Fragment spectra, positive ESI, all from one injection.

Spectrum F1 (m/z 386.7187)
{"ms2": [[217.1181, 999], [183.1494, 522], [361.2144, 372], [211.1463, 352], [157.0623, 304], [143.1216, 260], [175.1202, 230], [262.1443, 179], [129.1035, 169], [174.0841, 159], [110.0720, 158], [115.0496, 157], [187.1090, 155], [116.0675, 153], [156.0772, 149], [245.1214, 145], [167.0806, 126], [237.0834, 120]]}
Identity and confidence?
Fragments with one fitting formula: 115.0496 C4H7N2O2+. Formula: undetermined. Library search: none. Eluted at 2.8 min.

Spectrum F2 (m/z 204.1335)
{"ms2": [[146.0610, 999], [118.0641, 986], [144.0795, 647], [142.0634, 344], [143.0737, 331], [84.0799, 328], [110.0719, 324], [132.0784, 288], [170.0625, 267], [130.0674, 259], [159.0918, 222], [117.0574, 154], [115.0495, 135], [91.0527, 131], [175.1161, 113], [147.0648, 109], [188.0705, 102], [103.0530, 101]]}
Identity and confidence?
Fragments with one fitting formula: 115.0495 C4H7N2O2+, 84.0799 C5H10N+. Possible markers: 84.0799 (lysine or pipecolate immonium). Formula: undetermined. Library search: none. Eluted at 3.0 min.

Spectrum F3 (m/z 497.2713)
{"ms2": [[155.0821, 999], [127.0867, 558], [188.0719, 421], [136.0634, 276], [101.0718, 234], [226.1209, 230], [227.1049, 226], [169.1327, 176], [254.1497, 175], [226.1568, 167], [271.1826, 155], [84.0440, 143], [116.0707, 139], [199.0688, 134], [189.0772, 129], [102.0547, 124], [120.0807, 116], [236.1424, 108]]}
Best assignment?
Fragments with one fitting formula: 127.0867 C6H11N2O+, 120.0807 C8H10N+, 116.0707 C5H10NO2+, 102.0547 C4H8NO2+, 84.0440 C4H6NO+. Formula: undetermined. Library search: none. Eluted at 2.7 min.

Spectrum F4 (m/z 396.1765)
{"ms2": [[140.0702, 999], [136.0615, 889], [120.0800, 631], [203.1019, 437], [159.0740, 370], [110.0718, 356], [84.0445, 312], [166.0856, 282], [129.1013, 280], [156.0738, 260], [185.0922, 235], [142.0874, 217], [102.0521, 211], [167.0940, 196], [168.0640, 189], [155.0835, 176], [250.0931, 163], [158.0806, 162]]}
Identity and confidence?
Fragments with one fitting formula: 120.0800 C8H10N+, 84.0445 C4H6NO+. Possible markers: 120.0800 (phenylalanine immonium), 84.0445 (glutamate or glutamine fragment). Formula: undetermined. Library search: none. Eluted at 2.9 min.

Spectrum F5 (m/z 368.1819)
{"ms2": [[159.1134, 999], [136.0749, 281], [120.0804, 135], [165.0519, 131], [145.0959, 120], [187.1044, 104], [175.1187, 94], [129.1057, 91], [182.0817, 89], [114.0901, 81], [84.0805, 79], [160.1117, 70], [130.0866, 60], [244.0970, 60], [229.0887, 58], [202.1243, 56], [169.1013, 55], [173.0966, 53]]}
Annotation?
Best ion formula, uncertain: C17H26N3O6+. Estimated probability 0.59. Eluted at 2.6 min.
Possible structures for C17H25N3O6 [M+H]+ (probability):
- Ser-Val-Tyr, CC(C)C(NC(=O)C(N)CO)C(=O)NC(Cc1ccc(O)cc1)C(=O)O 23%
- Val-Ser-Tyr, CC(C)C(N)C(=O)NC(CO)C(=O)NC(Cc1ccc(O)cc1)C(=O)O 3%
- none of these 74%
Peak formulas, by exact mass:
- m/z 244.0970 C14H14NO3+
- m/z 182.0817 C9H12NO3+
- m/z 173.0966 C12H13O+
- m/z 169.1013 C13H13+
- m/z 165.0519 C7H7N3O2+•
- m/z 160.1117 C11H14N+
- m/z 159.1134 C7H15N2O2+
- m/z 145.0959 C6H13N2O2+
- m/z 136.0749 C8H10NO+
- m/z 130.0866 C6H12NO2+
- m/z 120.0804 C8H10N+
- m/z 114.0901 C6H12NO+
- m/z 84.0805 C5H10N+

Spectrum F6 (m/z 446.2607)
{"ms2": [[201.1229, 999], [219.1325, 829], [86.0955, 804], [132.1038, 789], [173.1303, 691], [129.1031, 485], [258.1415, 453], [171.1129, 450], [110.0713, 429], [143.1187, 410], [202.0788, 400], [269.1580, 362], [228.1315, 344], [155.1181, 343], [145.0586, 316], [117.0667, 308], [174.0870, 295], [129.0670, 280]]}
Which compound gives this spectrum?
Best ion formula, uncertain: C19H36N5O7+. Estimated probability 0.69. Eluted at 3.0 min.
Peak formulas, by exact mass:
- m/z 269.1580 C11H25O7+
- m/z 258.1415 C6H20N5O6+
- m/z 219.1325 C9H19N2O4+
- m/z 201.1229 C9H17N2O3+
- m/z 174.0870 C6H12N3O3+
- m/z 171.1129 C8H15N2O2+
- m/z 155.1181 C8H15N2O+
- m/z 110.0713 C5H8N3+
- m/z 86.0955 C5H12N+

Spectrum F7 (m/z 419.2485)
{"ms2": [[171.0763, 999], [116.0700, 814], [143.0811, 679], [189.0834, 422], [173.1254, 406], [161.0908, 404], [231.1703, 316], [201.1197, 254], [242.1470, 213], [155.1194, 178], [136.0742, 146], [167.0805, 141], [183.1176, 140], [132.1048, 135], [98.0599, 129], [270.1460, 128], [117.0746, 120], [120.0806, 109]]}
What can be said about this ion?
[M+H]+ of C18H34N4O7; a weak lead is CC(C)CC(NC(=O)C(NC(=O)C(NC(=O)C(N)CO)C(C)O)C(C)C)C(=O)O or something close to it. Estimated probability 0.51. Eluted at 3.0 min.
Possible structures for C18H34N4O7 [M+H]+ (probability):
- CC(C)CC(NC(=O)C(NC(=O)C(NC(=O)C(N)CO)C(C)O)C(C)C)C(=O)O 22%
- CCC(C)C(NC(=O)C(NC(=O)C(NC(=O)C(N)CO)C(C)O)C(C)C)C(=O)O (in silico) 4%
- none of these 74%
Peak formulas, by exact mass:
- m/z 231.1703 C11H23N2O3+
- m/z 183.1176 C14H15+
- m/z 171.0763 C7H11N2O3+
- m/z 167.0805 C8H11N2O2+
- m/z 161.0908 C6H13N2O3+
- m/z 143.0811 C6H11N2O2+
- m/z 136.0742 C6H8N4+•
- m/z 120.0806 C8H10N+
- m/z 116.0700 C5H10NO2+
- m/z 98.0599 C5H8NO+

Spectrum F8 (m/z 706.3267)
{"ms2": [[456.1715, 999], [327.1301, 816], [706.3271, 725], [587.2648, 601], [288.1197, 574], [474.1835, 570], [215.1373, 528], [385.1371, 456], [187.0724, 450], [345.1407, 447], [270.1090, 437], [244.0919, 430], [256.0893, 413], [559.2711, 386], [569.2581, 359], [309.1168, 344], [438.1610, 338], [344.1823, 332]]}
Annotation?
Formula: undetermined. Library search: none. Eluted at 2.7 min.

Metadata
Organism: Mus musculus
Mass spectrometer: maXis
Study design: Antibiotic-treated mice were gavaged with individual bile acids (glycocholic, taurocholic, tyrosocholic, or a phenylalanocholic/leucocholic/tyrosocholic mix) or vehicle. Tissues and blood from many body sites were profiled by LC-MS to map bile acid distribution.
Treatment: vehicle gavage
Material: jejunum
Health: healthy
Method: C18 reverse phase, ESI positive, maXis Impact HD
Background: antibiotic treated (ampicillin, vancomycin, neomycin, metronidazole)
Extract: methanol-water (7:3)
Project: Antibiotic Mice All Tissue
Repository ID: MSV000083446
